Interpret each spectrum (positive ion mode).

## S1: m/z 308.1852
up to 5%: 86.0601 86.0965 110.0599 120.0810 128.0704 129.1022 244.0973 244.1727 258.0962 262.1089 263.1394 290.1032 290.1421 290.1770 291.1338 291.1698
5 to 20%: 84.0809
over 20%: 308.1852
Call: Fragments with one fitting formula: 129.1022 C6H13N2O+, 128.0704 C6H10NO2+, 120.0810 C8H10N+, 110.0599 C6H8NO+, 86.0965 C5H12N+, 86.0601 C4H8NO+, 84.0809 C5H10N+. Retention time: 150 s.

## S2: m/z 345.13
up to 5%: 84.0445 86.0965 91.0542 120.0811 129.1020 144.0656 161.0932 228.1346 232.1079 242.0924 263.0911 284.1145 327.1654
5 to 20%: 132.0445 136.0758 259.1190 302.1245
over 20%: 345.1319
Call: Fragments with one fitting formula: 144.0656 C6H10NO3+, 136.0758 C8H10NO+, 129.1020 C6H13N2O+, 120.0811 C8H10N+, 91.0542 C7H7+, 86.0965 C5H12N+, 84.0445 C4H6NO+. Retention time: 152 s.

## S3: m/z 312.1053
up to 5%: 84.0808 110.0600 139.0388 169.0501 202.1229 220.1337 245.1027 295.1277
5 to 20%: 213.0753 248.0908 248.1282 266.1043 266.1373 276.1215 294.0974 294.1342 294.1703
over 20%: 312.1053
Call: Fragments with one fitting formula: 139.0388 C7H7O3+, 110.0600 C6H8NO+, 84.0808 C5H10N+. Retention time: 153 s.

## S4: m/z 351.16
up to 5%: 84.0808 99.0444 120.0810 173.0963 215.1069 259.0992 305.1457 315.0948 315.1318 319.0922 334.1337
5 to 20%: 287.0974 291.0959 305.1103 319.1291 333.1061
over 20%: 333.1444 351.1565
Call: Fragments with one fitting formula: 120.0810 C8H10N+, 99.0444 C5H7O2+, 84.0808 C5H10N+. Retention time: 154 s.

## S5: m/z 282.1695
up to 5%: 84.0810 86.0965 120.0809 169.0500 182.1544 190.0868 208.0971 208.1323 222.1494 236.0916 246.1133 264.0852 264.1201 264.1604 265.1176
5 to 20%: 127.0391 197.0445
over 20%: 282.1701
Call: Fragments with one fitting formula: 127.0391 C6H7O3+, 120.0809 C8H10N+, 86.0965 C5H12N+, 84.0810 C5H10N+. Retention time: 154 s.

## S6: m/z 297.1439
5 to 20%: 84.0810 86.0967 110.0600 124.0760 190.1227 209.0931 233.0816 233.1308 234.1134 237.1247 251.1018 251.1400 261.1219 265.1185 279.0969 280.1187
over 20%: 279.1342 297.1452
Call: Fragments with one fitting formula: 124.0760 C7H10NO+, 110.0600 C6H8NO+, 86.0967 C5H12N+, 84.0810 C5H10N+. Retention time: 155 s.

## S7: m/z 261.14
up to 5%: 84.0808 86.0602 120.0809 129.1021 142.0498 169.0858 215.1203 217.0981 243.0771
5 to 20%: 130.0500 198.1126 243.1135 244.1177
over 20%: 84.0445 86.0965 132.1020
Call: Fragments with one fitting formula: 132.1020 C6H14NO2+, 86.0965 C5H12N+, 84.0445 C4H6NO+. Retention time: 156 s.

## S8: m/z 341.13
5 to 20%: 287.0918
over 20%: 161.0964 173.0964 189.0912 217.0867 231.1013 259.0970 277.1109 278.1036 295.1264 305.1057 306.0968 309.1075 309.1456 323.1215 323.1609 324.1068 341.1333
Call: Likely metal adduct ion. Retention time: 156 s.

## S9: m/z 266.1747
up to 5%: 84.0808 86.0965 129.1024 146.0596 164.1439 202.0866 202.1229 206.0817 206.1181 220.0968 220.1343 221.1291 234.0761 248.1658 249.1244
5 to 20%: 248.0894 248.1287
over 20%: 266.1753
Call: Fragments with one fitting formula: 164.1439 C11H18N+, 129.1024 C6H13N2O+, 86.0965 C5H12N+, 84.0808 C5H10N+. Retention time: 157 s.

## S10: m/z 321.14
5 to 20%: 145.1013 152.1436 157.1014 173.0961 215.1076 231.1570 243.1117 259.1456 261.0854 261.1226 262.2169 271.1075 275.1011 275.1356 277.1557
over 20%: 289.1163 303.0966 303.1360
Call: Probably not a sample metabolite as such: calcium adduct ion, CaC11H27N3O3S+. Retention time: 157 s.

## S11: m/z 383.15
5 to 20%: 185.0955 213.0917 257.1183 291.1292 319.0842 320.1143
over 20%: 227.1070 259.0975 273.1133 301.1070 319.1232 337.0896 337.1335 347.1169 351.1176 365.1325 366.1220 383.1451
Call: Probably not a sample metabolite as such: calcium adduct ion, CaC13H30N3O5Cl+. Retention time: 158 s.

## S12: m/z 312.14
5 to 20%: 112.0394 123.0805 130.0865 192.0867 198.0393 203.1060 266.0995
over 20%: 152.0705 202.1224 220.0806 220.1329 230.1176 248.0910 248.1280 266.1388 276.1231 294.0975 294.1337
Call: Fragments with one fitting formula: 130.0865 C6H12NO2+, 123.0805 C8H11O+, 112.0394 C5H6NO2+. Retention time: 158 s.

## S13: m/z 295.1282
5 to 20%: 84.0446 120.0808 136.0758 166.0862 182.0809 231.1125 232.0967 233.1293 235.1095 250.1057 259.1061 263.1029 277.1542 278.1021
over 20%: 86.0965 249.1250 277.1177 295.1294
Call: Fragments with one fitting formula: 136.0758 C8H10NO+, 120.0808 C8H10N+, 86.0965 C5H12N+, 84.0446 C4H6NO+. Retention time: 159 s.

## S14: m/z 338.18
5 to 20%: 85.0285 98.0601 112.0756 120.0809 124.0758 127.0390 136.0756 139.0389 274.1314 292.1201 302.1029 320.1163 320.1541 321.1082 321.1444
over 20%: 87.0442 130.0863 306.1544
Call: Fragments with one fitting formula: 139.0389 C7H7O3+, 136.0756 C8H10NO+, 130.0863 C6H12NO2+, 127.0390 C6H7O3+, 124.0758 C7H10NO+, 120.0809 C8H10N+, 112.0756 C6H10NO+, 98.0601 C5H8NO+, 87.0442 C4H7O2+, 85.0285 C4H5O2+. Retention time: 159 s.

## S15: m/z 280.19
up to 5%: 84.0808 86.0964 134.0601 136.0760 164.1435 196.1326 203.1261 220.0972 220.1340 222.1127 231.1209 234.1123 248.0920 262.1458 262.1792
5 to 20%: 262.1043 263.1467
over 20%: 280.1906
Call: Fragments with one fitting formula: 164.1435 C11H18N+, 136.0760 C8H10NO+, 86.0964 C5H12N+, 84.0808 C5H10N+. Retention time: 159 s.

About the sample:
Source given for the study: environmental samples
Mass spectrometer: Q Exactive
Preparation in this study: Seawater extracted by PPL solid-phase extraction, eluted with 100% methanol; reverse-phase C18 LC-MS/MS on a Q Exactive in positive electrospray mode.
Sample: latitude and longitude as deposited: 34.85 N, 121.42 W; method: C18 reverse phase, positive ESI, Q Exactive; material: seawater dissolved organic matter; extract: PPL solid-phase extraction, methanol elution
Project: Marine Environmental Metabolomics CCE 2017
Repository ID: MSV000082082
